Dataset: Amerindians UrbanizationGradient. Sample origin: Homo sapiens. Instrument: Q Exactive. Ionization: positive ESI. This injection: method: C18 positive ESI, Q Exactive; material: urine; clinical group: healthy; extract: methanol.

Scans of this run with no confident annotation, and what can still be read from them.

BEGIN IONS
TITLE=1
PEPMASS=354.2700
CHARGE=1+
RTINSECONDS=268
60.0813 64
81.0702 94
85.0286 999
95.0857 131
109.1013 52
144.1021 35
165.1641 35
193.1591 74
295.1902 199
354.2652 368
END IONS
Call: Fragments with one fitting formula: 109.1013 C8H13+, 95.0857 C7H11+, 85.0286 C4H5O2+, 81.0702 C6H9+, 60.0813 C3H10N+. No confident formula. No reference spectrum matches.

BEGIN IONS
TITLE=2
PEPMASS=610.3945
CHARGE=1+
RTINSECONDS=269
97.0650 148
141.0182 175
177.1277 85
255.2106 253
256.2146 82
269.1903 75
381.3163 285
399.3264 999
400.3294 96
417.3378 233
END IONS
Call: Ion C33H56NO9+, likely [M+NH4]+ of C33H52O9; structure open. Likely class: Steroids and steroid derivatives. A better scan would help confirm this. Estimated probability 0.87.
Peaks: 417.3378 C27H45O3+; 399.3264 C27H43O2+; 381.3163 C27H41O+; 269.1903 C19H25O+; 255.2106 C19H27+; 177.1277 C12H17O+; 141.0182 C6H5O4+; 97.0650 C6H9O+

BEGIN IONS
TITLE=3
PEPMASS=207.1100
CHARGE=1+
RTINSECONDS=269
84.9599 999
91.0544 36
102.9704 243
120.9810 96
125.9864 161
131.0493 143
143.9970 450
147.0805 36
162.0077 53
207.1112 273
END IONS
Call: Ion formula probably C9H16N2NaO2+. This ion alone may not settle the call. Much of the strong signal is not assigned to this ion.

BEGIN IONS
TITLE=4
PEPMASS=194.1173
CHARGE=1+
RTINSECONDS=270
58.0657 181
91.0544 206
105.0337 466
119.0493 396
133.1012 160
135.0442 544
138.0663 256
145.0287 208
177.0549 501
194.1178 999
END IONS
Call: Ion formula probably C11H16NO2+. Estimated probability 0.57.
Peaks: 194.1178 C11H16NO2+ (precursor); 135.0442 C8H7O2+; 133.1012 C10H13+; 119.0493 C8H7O+; 105.0337 C7H5O+; 91.0544 C7H7+; 58.0657 C3H8N+

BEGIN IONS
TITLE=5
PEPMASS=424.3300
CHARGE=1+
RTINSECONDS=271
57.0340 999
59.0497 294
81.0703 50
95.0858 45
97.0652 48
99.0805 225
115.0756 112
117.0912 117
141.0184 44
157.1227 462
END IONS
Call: [M+NH4]+ of C21H42O7; best candidate, uncertain: C=CCOCC(C)OCC(C)OCC(C)OCC(C)OCC(C)OCC(C)O. Likely class: Organooxygen compounds. Estimated probability 0.61.
Peaks: 157.1227 C9H17O2+; 141.0184 C6H5O4+; 117.0912 C6H13O2+; 115.0756 C6H11O2+; 99.0805 C6H11O+; 97.0652 C6H9O+; 95.0858 C7H11+; 81.0703 C6H9+; 59.0497 C3H7O+; 57.0340 C3H5O+
Candidates for C21H42O7 [M+NH4]+, with the chance of each: 0.61 C=CCOCC(C)OCC(C)OCC(C)OCC(C)OCC(C)OCC(C)O; 0.03 C=CCOC(C)COC(C)COC(C)COC(C)COC(C)COC(C)CO (in silico); 0.36 none of these

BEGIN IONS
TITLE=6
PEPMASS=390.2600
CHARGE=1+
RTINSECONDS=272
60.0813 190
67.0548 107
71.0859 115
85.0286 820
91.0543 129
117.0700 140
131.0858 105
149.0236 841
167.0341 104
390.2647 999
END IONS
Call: Fragments with one fitting formula: 131.0858 C10H11+, 117.0700 C9H9+, 91.0543 C7H7+, 85.0286 C4H5O2+, 71.0859 C5H11+, 67.0548 C5H7+, 60.0813 C3H10N+. No confident formula. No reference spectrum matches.

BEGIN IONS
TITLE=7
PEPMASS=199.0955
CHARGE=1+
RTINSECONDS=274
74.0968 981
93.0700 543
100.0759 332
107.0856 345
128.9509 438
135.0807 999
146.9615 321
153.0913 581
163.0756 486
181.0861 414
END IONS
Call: Ion C10H15O4+, likely [M+H]+ of C10H14O4; structure open. Estimated probability 0.87.
Peaks: 181.0861 C10H13O3+; 163.0756 C10H11O2+; 153.0913 C9H13O2+; 135.0807 C9H11O+; 107.0856 C8H11+; 93.0700 C7H9+

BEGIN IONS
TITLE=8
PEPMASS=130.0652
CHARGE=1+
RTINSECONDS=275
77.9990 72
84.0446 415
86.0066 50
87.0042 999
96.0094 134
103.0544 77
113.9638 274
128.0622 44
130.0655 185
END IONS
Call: Ion formula probably C9H8N+. Much of the strong signal is not assigned to this ion.

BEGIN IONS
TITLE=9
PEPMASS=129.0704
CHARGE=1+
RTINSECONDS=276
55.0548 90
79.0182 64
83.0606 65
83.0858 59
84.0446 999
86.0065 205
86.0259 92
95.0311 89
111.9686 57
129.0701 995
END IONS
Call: Ion formula probably C10H9+. Much of the strong signal is not assigned to this ion.

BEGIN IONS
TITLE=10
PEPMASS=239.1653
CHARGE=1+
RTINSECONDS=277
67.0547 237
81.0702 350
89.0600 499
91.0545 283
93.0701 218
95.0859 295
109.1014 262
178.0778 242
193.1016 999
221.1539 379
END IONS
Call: Ion formula C14H23O3+; adduct and structure open. Estimated probability 0.90.
Peaks: 221.1539 C14H21O2+; 109.1014 C8H13+; 95.0859 C7H11+; 93.0701 C7H9+; 91.0545 C7H7+; 81.0702 C6H9+; 67.0547 C5H7+

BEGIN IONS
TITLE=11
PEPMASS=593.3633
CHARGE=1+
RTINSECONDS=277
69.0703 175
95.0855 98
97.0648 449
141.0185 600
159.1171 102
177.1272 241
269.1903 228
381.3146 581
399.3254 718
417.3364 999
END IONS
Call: Fragments with one fitting formula: 159.1171 C12H15+, 95.0855 C7H11+, 69.0703 C5H9+. Tentative formulas, best first: C40H49O4+, score 0.46. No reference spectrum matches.

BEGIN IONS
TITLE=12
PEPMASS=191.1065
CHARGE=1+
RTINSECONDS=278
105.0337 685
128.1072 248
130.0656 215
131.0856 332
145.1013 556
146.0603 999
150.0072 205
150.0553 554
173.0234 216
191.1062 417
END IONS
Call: Ion formula probably C12H15O2+. A better scan would help confirm this. Much of the strong signal is not assigned to this ion.

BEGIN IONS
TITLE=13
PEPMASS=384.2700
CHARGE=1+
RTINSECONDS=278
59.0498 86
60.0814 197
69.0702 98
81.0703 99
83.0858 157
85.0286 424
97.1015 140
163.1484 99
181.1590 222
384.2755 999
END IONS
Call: Fragments with one fitting formula: 163.1484 C12H19+, 97.1015 C7H13+, 85.0286 C4H5O2+, 83.0858 C6H11+, 81.0703 C6H9+, 69.0702 C5H9+, 60.0814 C3H10N+, 59.0498 C3H7O+. No confident formula. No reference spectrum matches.

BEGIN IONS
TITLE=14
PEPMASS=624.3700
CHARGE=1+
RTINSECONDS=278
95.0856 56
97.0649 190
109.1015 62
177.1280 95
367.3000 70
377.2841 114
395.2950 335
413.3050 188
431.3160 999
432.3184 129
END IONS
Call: Fragments with one fitting formula: 109.1015 C8H13+, 97.0649 C6H9O+, 95.0856 C7H11+. No confident formula. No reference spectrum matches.

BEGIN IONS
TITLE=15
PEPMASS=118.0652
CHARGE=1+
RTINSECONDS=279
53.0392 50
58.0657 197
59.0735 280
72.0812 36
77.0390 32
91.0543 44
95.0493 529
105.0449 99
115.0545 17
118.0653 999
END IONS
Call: Ion formula C8H8N+; adduct and structure open.

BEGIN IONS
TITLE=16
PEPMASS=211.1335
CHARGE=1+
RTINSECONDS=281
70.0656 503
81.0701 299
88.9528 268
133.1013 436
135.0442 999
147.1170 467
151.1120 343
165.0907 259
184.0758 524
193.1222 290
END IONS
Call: Neutral losses: H2O to 193.1222, C2H6O to 165.0907, C2H4O2 to 151.1120, CH2O2 + H2O to 147.1170. Fragments with one fitting formula: 151.1120 C10H15O+, 147.1170 C11H15+, 133.1013 C10H13+, 81.0701 C6H9+. No confident formula. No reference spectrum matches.

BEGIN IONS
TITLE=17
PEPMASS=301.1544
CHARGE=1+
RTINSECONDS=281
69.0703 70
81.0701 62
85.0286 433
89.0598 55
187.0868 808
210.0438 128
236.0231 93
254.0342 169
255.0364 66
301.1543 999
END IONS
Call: Fragments with one fitting formula: 89.0598 C4H9O2+, 85.0286 C4H5O2+, 81.0701 C6H9+, 69.0703 C5H9+. Tentative formulas, best first: C17H21N2O3+, score 0.32. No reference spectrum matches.

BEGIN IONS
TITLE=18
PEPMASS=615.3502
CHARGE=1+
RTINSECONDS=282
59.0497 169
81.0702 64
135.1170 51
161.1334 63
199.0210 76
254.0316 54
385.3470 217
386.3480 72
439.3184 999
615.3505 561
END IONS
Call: [M+Na]+ of C33H52O9; a weak lead is C=C1CCC(O)CC1=CC=C1CCCC2(C)C1CCC2C(C)CCC(OC1OC(C(=O)O)C(O)C(O)C1O)C(C)(C)O or something close to it. Estimated probability 0.50.
Peaks: 615.3505 C33H52NaO9+ (precursor); 439.3184 C27H44NaO3+; 385.3470 C27H45O+; 199.0210 C6H8NaO6+; 161.1334 C12H17+; 135.1170 C10H15+; 81.0702 C6H9+; 59.0497 C3H7O+
Candidates for C33H52O9 [M+Na]+, with the chance of each: 0.34 C=C1CCC(O)CC1=CC=C1CCCC2(C)C1CCC2C(C)CCC(OC1OC(C(=O)O)C(O)C(O)C1O)C(C)(C)O; 0.66 none of these

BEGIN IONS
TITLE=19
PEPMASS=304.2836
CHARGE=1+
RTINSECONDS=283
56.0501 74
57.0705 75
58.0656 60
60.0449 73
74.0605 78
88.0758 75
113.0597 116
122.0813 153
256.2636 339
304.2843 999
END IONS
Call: [M+H]+ of C17H37NO3; a weak lead is N,N-bis(2-hydroxyethyl)tridecan-1-amine oxide, CCCCCCCCCCCCC[N+]([O-])(CCO)CCO or something close to it. Likely class: Organonitrogen compounds. Estimated probability 0.56.
Peaks: 304.2843 C17H38NO3+ (precursor); 256.2636 C16H34NO+; 122.0813 C4H12NO3+; 113.0597 C6H9O2+; 88.0758 C4H10NO+; 74.0605 C3H8NO+; 60.0449 C2H6NO+; 58.0656 C3H8N+; 57.0705 C4H9+; 56.0501 C3H6N+
Candidates for C17H37NO3 [M+H]+, with the chance of each: 0.56 N,N-bis(2-hydroxyethyl)tridecan-1-amine oxide, CCCCCCCCCCCCC[N+]([O-])(CCO)CCO; 0.44 none of these

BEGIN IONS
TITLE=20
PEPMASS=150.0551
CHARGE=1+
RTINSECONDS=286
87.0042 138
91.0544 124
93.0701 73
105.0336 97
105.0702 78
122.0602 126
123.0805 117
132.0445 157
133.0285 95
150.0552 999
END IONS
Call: Ion formula C8H8NO2+; adduct and structure open.

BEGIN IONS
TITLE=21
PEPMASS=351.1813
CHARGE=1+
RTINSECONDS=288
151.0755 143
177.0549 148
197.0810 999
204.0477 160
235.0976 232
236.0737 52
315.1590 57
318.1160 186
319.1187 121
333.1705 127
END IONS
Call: Ion formula probably C19H27O6+. Estimated probability 0.54.
Peaks: 333.1705 C19H25O5+; 315.1590 C19H23O4+; 235.0976 C13H15O4+; 197.0810 C10H13O4+; 177.0549 C10H9O3+; 151.0755 C9H11O2+

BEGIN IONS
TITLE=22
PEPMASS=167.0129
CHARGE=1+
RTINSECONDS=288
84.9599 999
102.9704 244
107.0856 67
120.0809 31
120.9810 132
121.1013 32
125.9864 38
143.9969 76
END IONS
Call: Likely inorganic or metal-containing ion. Estimated probability 0.80.

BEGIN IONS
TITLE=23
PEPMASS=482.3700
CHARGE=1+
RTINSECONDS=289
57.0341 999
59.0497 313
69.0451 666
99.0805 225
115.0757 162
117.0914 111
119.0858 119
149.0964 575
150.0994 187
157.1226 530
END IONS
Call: Ion formula probably C24H52NO8+. Estimated probability 0.69.
Peaks: 157.1226 C9H17O2+; 149.0964 C10H13O+; 119.0858 C9H11+; 117.0914 C6H13O2+; 115.0757 C6H11O2+; 99.0805 C6H11O+; 59.0497 C3H7O+; 57.0341 C3H5O+
Candidates for C24H48O8 [M+NH4]+, with the chance of each: 0.15 C=CCOCC(C)OCC(C)OCC(C)OCC(C)OCC(C)OCC(C)OCC(C)O (in silico); 0.85 none of these

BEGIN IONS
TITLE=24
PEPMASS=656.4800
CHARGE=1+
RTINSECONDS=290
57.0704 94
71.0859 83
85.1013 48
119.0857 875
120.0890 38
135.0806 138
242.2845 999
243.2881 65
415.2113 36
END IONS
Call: Fragments with one fitting formula: 135.0806 C9H11O+, 119.0857 C9H11+, 71.0859 C5H11+, 57.0704 C4H9+. No confident formula. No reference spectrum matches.

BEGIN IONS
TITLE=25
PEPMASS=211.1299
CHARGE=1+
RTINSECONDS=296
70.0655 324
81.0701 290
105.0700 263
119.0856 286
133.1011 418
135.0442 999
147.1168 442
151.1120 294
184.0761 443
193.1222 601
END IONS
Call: No confident formula. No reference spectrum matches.

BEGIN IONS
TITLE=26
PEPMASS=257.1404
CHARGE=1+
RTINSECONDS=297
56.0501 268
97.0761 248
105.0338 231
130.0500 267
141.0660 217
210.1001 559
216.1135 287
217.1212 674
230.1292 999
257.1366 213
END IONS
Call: Neutral losses: HCN to 230.1292. Fragments with one fitting formula: 97.0761 C5H9N2+, 56.0501 C3H6N+. No confident formula. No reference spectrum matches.

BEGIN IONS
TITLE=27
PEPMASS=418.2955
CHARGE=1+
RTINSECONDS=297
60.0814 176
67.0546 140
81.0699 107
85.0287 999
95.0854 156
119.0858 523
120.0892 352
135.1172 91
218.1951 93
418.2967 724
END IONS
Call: Tentatively the lipid CAR 18:5 (C25H39NO4, [M+H]+). Estimated probability 0.64.
Peaks: 418.2967 C25H40NO4+ (precursor); 135.1172 C10H15+; 119.0858 C9H11+; 95.0854 C7H11+; 85.0287 C4H5O2+; 81.0699 C6H9+; 67.0546 C5H7+; 60.0814 C3H10N+

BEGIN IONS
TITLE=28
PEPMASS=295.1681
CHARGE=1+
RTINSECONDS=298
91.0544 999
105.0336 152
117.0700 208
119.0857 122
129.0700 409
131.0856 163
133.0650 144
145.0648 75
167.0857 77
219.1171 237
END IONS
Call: Ion formula probably C20H23O2+. Estimated probability 0.74.
Peaks: 219.1171 C17H15+; 167.0857 C13H11+; 145.0648 C10H9O+; 133.0650 C9H9O+; 131.0856 C10H11+; 129.0700 C10H9+; 119.0857 C9H11+; 117.0700 C9H9+; 105.0336 C7H5O+; 91.0544 C7H7+

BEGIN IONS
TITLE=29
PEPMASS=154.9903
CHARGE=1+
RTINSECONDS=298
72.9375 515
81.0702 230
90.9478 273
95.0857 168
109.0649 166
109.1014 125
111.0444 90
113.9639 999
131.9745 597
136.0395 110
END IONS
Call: Likely inorganic or metal-containing ion. Estimated probability 0.80.

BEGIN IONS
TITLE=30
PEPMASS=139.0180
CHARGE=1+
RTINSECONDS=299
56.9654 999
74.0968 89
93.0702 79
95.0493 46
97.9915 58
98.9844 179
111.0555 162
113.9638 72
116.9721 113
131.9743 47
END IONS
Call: Reads as calcium adduct ion (CaC4H7N2O+). Estimated probability 0.79.

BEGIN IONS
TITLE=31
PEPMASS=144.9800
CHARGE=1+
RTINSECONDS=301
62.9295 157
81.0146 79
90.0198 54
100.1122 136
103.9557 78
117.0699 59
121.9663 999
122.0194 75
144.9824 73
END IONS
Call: Likely inorganic or metal-containing ion. A better scan would help confirm this. Estimated probability 0.73.

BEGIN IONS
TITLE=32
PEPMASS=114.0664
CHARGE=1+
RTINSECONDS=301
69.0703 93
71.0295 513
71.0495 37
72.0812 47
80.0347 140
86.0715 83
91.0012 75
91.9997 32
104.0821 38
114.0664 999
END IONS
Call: Ion formula probably C4H8N3O+.

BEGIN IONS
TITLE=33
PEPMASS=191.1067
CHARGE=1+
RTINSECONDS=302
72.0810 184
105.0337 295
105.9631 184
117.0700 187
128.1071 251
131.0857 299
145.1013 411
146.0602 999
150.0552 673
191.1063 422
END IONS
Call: Ion formula probably C12H15O2+. A better scan would help confirm this. Much of the strong signal is not assigned to this ion.

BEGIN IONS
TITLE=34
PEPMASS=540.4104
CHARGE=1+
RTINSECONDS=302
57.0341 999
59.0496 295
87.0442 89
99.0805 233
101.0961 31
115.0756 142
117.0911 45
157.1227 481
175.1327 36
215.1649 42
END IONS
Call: Ion C27H58NO9+, likely [M+NH4]+ of C27H54O9; structure open. Estimated probability 0.88.
Peaks: 215.1649 C12H23O3+; 157.1227 C9H17O2+; 117.0911 C6H13O2+; 115.0756 C6H11O2+; 99.0805 C6H11O+; 87.0442 C4H7O2+; 59.0496 C3H7O+; 57.0341 C3H5O+
Candidates for C27H54O9 [M+NH4]+, with the chance of each: 0.19 C=CCOCC(C)OCC(C)OCC(C)OCC(C)OCC(C)OCC(C)OCC(C)OCC(C)O (in silico); 0.03 C=CCOC(C)COC(C)COC(C)COC(C)COC(C)COC(C)COC(C)COC(C)CO (in silico); 0.78 none of these
